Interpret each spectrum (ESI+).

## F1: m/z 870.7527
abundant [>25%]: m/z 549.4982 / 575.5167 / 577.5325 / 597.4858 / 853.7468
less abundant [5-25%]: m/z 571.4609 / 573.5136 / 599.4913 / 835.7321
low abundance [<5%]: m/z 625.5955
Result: Ion formula probably C55H100NO6+. Retention 27.1 min.

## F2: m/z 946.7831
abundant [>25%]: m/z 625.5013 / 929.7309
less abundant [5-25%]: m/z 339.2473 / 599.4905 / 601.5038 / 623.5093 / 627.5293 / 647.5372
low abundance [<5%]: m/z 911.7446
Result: Ion formula probably C61H104NO6+. Retention 27.1 min.

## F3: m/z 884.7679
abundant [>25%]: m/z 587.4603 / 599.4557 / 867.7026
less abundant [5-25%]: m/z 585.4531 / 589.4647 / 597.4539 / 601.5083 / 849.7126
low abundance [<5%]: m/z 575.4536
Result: Ion formula probably C56H102NO6+. A better scan would help confirm this. Some main peaks are unassigned, so the spectrum may be mixed. Retention 27.1 min.

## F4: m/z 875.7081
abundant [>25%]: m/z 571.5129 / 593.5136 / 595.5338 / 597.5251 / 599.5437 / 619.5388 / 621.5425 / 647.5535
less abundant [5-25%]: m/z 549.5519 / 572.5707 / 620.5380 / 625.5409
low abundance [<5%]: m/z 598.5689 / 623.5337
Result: Composition C55H96NaO6+; not identified further. A better scan would help confirm this. Retention 27.1 min.

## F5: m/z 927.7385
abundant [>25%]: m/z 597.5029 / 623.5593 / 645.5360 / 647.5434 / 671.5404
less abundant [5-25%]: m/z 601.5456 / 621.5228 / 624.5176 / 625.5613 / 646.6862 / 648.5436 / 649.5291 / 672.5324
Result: Composition C59H100NaO6+; not identified further. A better scan would help confirm this. Retention 27.1 min.

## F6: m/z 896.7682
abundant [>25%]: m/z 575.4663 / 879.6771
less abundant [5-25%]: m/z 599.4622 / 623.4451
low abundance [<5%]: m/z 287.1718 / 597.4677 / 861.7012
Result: Ion formula probably C57H102NO6+. Estimated probability 0.54. Retention 27.1 min.
Assigned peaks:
m/z 575.4663 C36H63O5+

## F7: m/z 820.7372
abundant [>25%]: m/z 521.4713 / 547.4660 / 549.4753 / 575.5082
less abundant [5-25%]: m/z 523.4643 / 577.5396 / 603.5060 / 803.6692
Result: Ion formula probably C51H98NO6+. A better scan would help confirm this. Some main peaks are unassigned, so the spectrum may be mixed. Retention 27.2 min.

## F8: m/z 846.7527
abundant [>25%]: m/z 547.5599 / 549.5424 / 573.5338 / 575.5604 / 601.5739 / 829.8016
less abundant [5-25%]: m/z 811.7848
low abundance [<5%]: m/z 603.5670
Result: Ion formula probably C53H100NO6+. Retention 27.2 min.

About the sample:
Source: Homo sapiens
Acquired on: LTQ Velos ETD
Method: LC-MS/MS lipidomics positive mode
Material: blood plasma
Clinical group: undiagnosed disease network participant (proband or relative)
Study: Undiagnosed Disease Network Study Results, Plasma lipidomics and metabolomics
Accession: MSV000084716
